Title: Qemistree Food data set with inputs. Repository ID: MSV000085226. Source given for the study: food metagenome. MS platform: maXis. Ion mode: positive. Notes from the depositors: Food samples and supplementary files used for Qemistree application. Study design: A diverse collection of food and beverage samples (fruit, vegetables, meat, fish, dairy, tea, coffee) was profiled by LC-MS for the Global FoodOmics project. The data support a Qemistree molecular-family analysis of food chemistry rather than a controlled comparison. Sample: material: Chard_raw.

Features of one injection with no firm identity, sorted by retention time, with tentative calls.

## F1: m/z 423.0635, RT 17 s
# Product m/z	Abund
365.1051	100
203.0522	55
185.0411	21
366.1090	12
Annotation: Formula candidates: C14H21ClNaO11+ 0.10.

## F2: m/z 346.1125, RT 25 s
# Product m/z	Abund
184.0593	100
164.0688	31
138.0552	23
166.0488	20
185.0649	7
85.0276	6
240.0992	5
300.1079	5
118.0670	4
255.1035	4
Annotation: Likely formula C14H19NO9 ([M+H]+, ion C14H20NO9+). (p = 0.76).
Peak assignments: 300.1079 C13H18NO7+ | 184.0593 C8H10NO4+ | 166.0488 C8H8NO3+ | 164.0688 C9H10NO2+ | 138.0552 C7H8NO2+ | 85.0276 C4H5O2+

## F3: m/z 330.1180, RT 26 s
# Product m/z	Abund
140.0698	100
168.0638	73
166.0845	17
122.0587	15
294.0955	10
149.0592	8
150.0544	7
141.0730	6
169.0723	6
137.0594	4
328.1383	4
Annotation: Likely formula C14H19NO8 ([M+H]+, ion C14H20NO8+). (p = 0.88).
Possible structures for C14H19NO8 [M+H]+ (probability): COc1ccc(NC=O)c(OC2OC(CO)C(O)C(O)C2O)c1 (in silico): 0.13 | Lithospermoside, N#CC=C1C=CC(O)C(O)C1OC1OC(CO)C(O)C(O)C1O: 0.06 | something else: 0.81
Peak assignments: 294.0955 C14H16NO6+ | 168.0638 C8H10NO3+ | 166.0845 C9H12NO2+ | 150.0544 C8H8NO2+ | 149.0592 C9H9O2+ | 140.0698 C7H10NO2+ | 137.0594 C8H9O2+ | 122.0587 C7H8NO+

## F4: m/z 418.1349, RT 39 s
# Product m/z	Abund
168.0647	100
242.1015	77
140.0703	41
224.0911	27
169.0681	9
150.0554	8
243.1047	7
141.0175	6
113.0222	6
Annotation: Likely formula C17H23NO11 ([M+H]+, ion C17H24NO11+). (p = 0.84).
Peak assignments: 242.1015 C11H16NO5+ | 224.0911 C11H14NO4+ | 168.0647 C8H10NO3+ | 150.0554 C8H8NO2+ | 141.0175 C6H5O4+ | 140.0703 C7H10NO2+ | 113.0222 C5H5O3+

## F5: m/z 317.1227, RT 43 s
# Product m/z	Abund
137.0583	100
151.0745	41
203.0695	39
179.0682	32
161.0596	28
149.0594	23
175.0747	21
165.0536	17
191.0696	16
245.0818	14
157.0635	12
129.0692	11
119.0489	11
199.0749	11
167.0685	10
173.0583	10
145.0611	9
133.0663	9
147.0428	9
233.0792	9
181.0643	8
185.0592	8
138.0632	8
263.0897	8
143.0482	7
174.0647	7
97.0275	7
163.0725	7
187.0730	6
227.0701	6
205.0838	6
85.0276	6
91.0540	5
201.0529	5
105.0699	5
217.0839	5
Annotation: [M+H]+ of C14H20O8; a weak lead is Hydroxytyrosol 1-O-glucoside, OCC1OC(OCCc2ccc(O)c(O)c2)C(O)C(O)C1O or something close to it. (p = 0.56).
Possible structures for C14H20O8 [M+H]+ (probability): Hydroxytyrosol 1-O-glucoside, OCC1OC(OCCc2ccc(O)c(O)c2)C(O)C(O)C1O: 0.11 | something else: 0.89
Peak assignments: 263.0897 C14H15O5+ | 233.0792 C13H13O4+ | 227.0701 C14H11O3+ | 217.0839 C13H13O3+ | 205.0838 C12H13O3+ | 203.0695 C12H11O3+ | 201.0529 C12H9O3+ | 199.0749 C13H11O2+ | 191.0696 C11H11O3+ | 185.0592 C12H9O2+ | 181.0643 C13H9O+ | 179.0682 C10H11O3+ | 175.0747 C11H11O2+ | 173.0583 C11H9O2+ | 167.0685 C9H11O3+ | 165.0536 C9H9O3+ | 161.0596 C10H9O2+ | 157.0635 C11H9O+ | 151.0745 C9H11O2+ | 149.0594 C9H9O2+ | 147.0428 C9H7O2+ | 143.0482 C10H7O+ | 137.0583 C8H9O2+ | 129.0692 C10H9+ | 119.0489 C8H7O+ | 105.0699 C8H9+ | 97.0275 C5H5O2+ | 91.0540 C7H7+ | 85.0276 C4H5O2+

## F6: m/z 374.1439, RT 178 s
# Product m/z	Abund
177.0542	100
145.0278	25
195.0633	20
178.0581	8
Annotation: [M+NH4]+ of C16H20O9; a weak lead is COc1cc(C=CC(=O)O)ccc1OC1OC(CO)C(O)C(O)C1O or something close to it. Class: Organooxygen compounds. (p = 0.60).
Possible structures for C16H20O9 [M+NH4]+ (probability): COc1cc(C=CC(=O)O)ccc1OC1OC(CO)C(O)C(O)C1O: 0.60 | Feruloyl Hexoside, COc1cc(C=CC(=O)OC2OC(CO)C(O)C(O)C2O)ccc1O: 0.12 | something else: 0.28
Peak assignments: 195.0633 C10H11O4+ | 177.0542 C10H9O3+ | 145.0278 C9H5O2+

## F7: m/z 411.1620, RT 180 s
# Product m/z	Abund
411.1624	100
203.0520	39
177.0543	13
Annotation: Ion formula probably C18H28NaO9+. (p = 0.89).
Peak assignments: 411.1624 precursor | 203.0520 C6H12NaO6+ | 177.0543 C10H9O3+

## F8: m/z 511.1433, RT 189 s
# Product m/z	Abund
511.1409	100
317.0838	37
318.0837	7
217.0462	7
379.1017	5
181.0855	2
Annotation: Ion formula probably C21H28NaO13+. (p = 0.82).
Possible structures for C21H28O13 [M+Na]+ (probability): COc1cc(C=CC(=O)O)ccc1OC1OC(CO)C(O)C(O)C1OC1OCC(O)(CO)C1O: 0.12 | CC1Cc2cc(OC3OC(COC4OCC(O)(CO)C4O)C(O)C(O)C3O)cc(O)c2C(=O)O1: 0.07 | COc1cc(C=CC(=O)OC2OC(COC3OCC(O)C(O)C3O)C(O)C(O)C2O)ccc1O: 0.04 | something else: 0.77
Peak assignments: 511.1409 precursor | 379.1017 C18H19O9+ | 217.0462 C10H10NaO4+ | 181.0855 C10H13O3+

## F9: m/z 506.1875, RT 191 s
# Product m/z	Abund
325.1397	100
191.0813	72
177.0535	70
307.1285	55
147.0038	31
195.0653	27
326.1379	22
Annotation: Ion formula probably C21H32NO13+. This ion alone may not settle the call. (p = 0.80).
Peak assignments: 326.1379 C19H20NO4+ | 325.1397 C20H21O4+ | 195.0653 C10H11O4+ | 177.0535 C10H9O3+

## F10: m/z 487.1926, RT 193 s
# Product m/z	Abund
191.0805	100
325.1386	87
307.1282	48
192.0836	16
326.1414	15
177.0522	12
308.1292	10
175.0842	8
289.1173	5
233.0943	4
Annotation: Likely formula C21H30N2O11 ([M+H]+, ion C21H31N2O11+). Class: Diazanaphthalenes. (p = 0.86).
Peak assignments: 325.1386 C15H21N2O6+ | 307.1282 C15H19N2O5+ | 289.1173 C15H17N2O4+ | 233.0943 C17H13O+ | 191.0805 C10H11N2O2+

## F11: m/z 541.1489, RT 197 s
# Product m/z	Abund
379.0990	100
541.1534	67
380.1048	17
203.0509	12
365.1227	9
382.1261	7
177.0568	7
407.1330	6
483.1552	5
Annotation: [M+Na]+ of C22H30O14; a weak lead is COc1cc(C=CC(=O)OCC2OC(CO)(OC3OC(CO)C(O)C(O)C3O)C(O)C2O)ccc1O or something close to it. Class: Cinnamic acids and derivatives. (p = 0.52).
Possible structures for C22H30O14 [M+Na]+ (probability): Arillatose B, COc1cc(C=CC(=O)OCC2OC(OC3(CO)OC(CO)C(O)C3O)C(O)C(O)C2O)ccc1O: 0.17 | COc1cc(C=CC(=O)OCC2OC(CO)(OC3OC(CO)C(O)C(O)C3O)C(O)C2O)ccc1O: 0.06 | Sibiricose A5, COc1cc(C=CC(=O)OC2C(O)C(CO)OC2(CO)OC2OC(CO)C(O)C(O)C2O)ccc1O: 0.05 | something else: 0.72
Peak assignments: 541.1534 precursor | 407.1330 C20H23O9+ | 379.0990 C16H20NaO9+ | 365.1227 C18H21O8+ | 203.0509 C6H12NaO6+

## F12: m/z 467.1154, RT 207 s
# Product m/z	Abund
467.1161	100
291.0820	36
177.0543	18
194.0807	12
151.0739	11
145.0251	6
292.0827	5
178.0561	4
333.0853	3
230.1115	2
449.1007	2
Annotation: [M+Na]+ of C19H24O12; a weak lead is COc1cc(C=CC(=O)OCC(O)COC2OC(C(=O)O)C(O)C(O)C2O)ccc1O or something close to it. Class: Organooxygen compounds. (p = 0.60).
Possible structures for C19H24O12 [M+Na]+ (probability): COc1cc(C=CC(=O)OCC(O)COC2OC(C(=O)O)C(O)C(O)C2O)ccc1O: 0.15 | COc1cc(C=CC(=O)OCC(CO)OC2OC(C(=O)O)C(O)C(O)C2O)ccc1O (in silico): 0.03 | something else: 0.82
Peak assignments: 467.1161 precursor | 449.1007 C19H22NaO11+ | 291.0820 C13H16NaO6+ | 177.0543 C10H9O3+ | 151.0739 C9H11O2+ | 145.0251 C7H6NaO2+

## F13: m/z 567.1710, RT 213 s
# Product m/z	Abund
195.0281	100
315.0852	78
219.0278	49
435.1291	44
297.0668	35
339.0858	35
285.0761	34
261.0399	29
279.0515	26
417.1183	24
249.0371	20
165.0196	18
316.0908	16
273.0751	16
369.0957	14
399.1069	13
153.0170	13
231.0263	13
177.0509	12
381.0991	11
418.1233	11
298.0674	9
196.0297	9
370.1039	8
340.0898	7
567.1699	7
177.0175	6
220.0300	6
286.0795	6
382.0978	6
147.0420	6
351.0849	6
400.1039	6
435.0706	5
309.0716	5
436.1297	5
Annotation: [M+H]+ of C26H30O14; a weak lead is O=C1CC(c2ccc(O)cc2)Oc2cc(O)c(C3OC(CO)C(O)C(O)C3OC3OCC(O)C(O)C3O)c(O)c21 or something close to it. Class: Flavonoids. (p = 0.52).
Peak assignments: 567.1699 precursor | 435.1291 C21H23O10+ | 435.0706 C23H15O9+ | 417.1183 C21H21O9+ | 399.1069 C21H19O8+ | 381.0991 C14H21O12+ | 369.0957 C20H17O7+ | 339.0858 C19H15O6+ | 315.0852 C17H15O6+ | 285.0761 C16H13O5+ | 273.0751 C15H13O5+ | 261.0399 C13H9O6+ | 249.0371 C12H9O6+ | 231.0263 C12H7O5+ | 219.0278 C11H7O5+ | 195.0281 C9H7O5+ | 177.0175 C9H5O4+ | 153.0170 C7H5O4+

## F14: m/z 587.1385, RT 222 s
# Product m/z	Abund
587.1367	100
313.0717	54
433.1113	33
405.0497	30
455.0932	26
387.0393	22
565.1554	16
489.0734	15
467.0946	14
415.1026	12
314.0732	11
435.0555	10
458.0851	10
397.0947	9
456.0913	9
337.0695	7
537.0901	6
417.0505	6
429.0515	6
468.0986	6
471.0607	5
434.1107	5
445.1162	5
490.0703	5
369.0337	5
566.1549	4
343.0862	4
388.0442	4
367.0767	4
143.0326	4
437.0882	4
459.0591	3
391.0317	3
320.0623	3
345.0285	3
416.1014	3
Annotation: [M+Na]+ of C26H28O14; a weak lead is O=c1cc(-c2ccc(O)cc2)oc2c(C3OC(CO)C(O)C(O)C3OC3OC(CO)C(O)C3O)c(O)cc(O)c12 or something close to it. This ion alone may not settle the call. (p = 0.52).
Peak assignments: 587.1367 precursor | 458.0851 C22H18O11+• | 455.0932 C21H20NaO10+ | 435.0555 C19H15O12+ | 345.0285 C9H13O14+ | 343.0862 C11H19O12+ | 337.0695 C19H13O6+ | 313.0717 C8H18NaO11+ | 143.0326 C6H7O4+

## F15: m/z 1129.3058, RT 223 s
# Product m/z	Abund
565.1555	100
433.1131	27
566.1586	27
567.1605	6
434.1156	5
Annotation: The ion is C52H57O28+. Some main peaks are unassigned, so the spectrum may be mixed.

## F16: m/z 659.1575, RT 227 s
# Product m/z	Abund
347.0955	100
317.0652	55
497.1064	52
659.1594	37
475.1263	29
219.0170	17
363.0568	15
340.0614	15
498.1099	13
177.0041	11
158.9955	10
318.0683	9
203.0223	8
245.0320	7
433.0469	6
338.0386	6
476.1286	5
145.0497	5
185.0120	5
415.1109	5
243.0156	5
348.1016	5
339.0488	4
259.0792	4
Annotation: Likely formula C29H32O16 ([M+Na]+, ion C29H32NaO16+). A better scan would help confirm this. (p = 0.75).
Peak assignments: 659.1594 precursor | 415.1109 C23H20NaO6+ | 339.0488 C18H11O7+ | 317.0652 C16H13O7+ | 145.0497 C6H9O4+
